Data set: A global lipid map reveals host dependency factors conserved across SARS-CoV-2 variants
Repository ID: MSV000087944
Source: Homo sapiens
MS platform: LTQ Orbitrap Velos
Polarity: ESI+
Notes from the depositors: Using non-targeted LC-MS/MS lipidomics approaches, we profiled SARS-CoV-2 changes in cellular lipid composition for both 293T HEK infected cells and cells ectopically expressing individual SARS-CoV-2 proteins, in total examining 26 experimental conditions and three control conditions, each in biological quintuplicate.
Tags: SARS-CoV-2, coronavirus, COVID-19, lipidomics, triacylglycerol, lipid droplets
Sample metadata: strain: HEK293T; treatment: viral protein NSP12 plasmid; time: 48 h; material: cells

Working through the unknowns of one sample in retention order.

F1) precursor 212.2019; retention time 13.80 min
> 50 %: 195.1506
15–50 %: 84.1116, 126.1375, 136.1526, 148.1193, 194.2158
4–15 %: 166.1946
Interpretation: Tentative composition C13H26NO+. Much of the strong signal is not assigned to this ion.

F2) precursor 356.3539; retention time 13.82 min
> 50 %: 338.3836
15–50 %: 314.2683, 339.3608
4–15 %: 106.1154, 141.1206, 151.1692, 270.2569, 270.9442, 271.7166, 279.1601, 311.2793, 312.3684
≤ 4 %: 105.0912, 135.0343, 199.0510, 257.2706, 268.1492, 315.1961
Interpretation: Ion formula C22H46NO2+; adduct and structure open. Much of the strong signal is not assigned to this ion.

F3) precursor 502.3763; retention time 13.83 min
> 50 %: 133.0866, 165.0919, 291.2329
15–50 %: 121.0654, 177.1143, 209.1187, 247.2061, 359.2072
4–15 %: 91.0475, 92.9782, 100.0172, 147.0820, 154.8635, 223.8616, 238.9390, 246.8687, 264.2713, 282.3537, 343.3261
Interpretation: [M+NH4]+ of C27H48O7; a weak lead is CCCCCCCCCc1ccc(OCCOCCOCCOCCOCCOCCO)cc1 or something close to it. Class: Benzene and substituted derivatives.
Annotated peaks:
121.0654 C8H9O+
147.0820 C10H11O+
165.0919 C10H13O2+
209.1187 C12H17O3+
247.2061 C17H27O+
359.2072 C18H31O7+
Ranked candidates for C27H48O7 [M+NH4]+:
CCCCCCCCCc1ccc(OCCOCCOCCOCCOCCOCCO)cc1: 0.37
CCCCCCC(C)(C)c1ccc(OCCOCCOCCOCCOCCOCCO)cc1: 0.29
CCC(C)CCC(CC)c1ccc(OCCOCCOCCOCCOCCOCCO)cc1: 0.04
none of these: 0.30

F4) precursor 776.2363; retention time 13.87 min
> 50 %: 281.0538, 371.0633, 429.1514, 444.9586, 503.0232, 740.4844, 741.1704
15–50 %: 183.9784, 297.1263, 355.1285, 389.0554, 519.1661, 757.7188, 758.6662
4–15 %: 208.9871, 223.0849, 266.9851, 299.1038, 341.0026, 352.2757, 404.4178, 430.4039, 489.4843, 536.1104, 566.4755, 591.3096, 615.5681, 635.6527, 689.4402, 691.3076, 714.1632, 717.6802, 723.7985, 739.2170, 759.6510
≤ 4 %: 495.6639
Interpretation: Likely siloxane background ion. A better scan would help confirm this.

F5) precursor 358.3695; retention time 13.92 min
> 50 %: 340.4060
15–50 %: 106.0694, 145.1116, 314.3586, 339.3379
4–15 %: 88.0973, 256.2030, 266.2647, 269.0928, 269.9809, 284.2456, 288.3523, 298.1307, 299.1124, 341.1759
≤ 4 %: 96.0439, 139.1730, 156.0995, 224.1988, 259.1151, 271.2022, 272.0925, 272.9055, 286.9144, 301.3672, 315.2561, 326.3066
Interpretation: Tentative composition C22H48NO2+.

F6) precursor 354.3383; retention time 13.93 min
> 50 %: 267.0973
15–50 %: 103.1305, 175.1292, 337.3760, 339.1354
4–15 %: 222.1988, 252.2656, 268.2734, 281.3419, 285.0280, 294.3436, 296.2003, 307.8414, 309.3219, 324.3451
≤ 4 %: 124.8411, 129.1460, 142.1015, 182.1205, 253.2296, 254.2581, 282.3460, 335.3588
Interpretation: Tentative composition C22H44NO2+. A better scan would help confirm this. Much of the strong signal is not assigned to this ion.

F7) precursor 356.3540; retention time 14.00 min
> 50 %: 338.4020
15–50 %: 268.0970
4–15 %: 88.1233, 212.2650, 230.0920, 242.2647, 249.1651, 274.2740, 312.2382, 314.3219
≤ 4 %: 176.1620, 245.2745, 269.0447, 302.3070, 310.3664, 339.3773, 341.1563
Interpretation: Ion formula C22H46NO2+; adduct and structure open. Much of the strong signal is not assigned to this ion.

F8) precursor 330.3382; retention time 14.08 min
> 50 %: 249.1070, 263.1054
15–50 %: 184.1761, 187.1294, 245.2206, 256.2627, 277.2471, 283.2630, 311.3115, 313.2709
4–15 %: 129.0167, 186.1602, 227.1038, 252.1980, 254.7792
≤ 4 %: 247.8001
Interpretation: Tentative composition C20H44NO2+. Much of the strong signal is not assigned to this ion.

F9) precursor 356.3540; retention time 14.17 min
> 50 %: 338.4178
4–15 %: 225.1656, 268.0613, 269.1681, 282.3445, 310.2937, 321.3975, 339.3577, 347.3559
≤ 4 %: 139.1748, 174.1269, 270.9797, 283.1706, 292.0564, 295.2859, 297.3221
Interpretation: Ion formula C22H46NO2+; adduct and structure open. A better scan would help confirm this. Much of the strong signal is not assigned to this ion.

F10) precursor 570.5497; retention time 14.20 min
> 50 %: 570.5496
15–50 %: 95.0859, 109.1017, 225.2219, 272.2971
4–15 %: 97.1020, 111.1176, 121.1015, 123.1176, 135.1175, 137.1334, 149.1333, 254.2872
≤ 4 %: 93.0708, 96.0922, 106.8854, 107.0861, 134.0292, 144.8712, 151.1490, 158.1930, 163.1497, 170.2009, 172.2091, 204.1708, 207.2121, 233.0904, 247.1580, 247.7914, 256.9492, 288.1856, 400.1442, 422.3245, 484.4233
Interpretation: Small ions: 151.1490 C11H19+, 149.1333 C11H17+, 137.1334 C10H17+, 135.1175 C10H15+, 123.1176 C9H15+, 121.1015 C9H13+, 111.1176 C8H15+, 109.1017 C8H13+, 107.0861 C8H11+, 97.1020 C7H13+, 95.0859 C7H11+, 93.0708 C7H9+.

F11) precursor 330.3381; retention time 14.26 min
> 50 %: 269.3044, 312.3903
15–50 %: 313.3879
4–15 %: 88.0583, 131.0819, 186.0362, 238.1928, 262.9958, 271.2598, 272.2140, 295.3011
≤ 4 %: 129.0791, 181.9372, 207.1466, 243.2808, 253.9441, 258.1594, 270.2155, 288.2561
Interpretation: Tentative composition C20H44NO2+. Much of the strong signal is not assigned to this ion.

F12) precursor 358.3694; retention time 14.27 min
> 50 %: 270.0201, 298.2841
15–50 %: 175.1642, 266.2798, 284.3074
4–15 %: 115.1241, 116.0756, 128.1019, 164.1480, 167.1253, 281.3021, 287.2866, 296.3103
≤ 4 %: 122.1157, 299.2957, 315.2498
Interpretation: Ion formula C22H48NO2+; adduct and structure open. Much of the strong signal is not assigned to this ion.

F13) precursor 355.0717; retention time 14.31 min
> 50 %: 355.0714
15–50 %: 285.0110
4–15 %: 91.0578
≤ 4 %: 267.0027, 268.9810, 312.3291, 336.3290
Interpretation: Likely siloxane background ion.

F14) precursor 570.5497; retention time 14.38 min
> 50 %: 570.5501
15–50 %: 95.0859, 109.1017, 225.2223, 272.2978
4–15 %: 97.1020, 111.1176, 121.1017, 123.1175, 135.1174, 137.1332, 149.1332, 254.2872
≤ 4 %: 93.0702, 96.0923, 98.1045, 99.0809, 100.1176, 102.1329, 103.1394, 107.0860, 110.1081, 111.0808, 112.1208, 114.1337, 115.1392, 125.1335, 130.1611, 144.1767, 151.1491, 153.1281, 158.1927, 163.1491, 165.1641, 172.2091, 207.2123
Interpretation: Small ions: 163.1491 C12H19+, 153.1281 C10H17O+, 151.1491 C11H19+, 149.1332 C11H17+, 137.1332 C10H17+, 135.1174 C10H15+, 125.1335 C9H17+, 123.1175 C9H15+, 121.1017 C9H13+, 111.1176 C8H15+, 109.1017 C8H13+, 107.0860 C8H11+, 97.1020 C7H13+, 95.0859 C7H11+, 93.0702 C7H9+.

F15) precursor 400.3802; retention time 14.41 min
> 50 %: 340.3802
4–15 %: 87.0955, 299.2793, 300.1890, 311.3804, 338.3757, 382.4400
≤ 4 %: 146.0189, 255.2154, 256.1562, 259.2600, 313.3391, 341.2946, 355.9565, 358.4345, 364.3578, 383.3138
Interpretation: Ion formula C24H50NO3+; adduct and structure open.

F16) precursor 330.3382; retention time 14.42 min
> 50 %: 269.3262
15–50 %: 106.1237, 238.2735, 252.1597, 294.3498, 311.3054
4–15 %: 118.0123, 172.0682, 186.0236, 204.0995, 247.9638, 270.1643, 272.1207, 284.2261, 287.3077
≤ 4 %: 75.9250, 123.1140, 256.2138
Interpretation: Tentative composition C20H44NO2+. Much of the strong signal is not assigned to this ion.
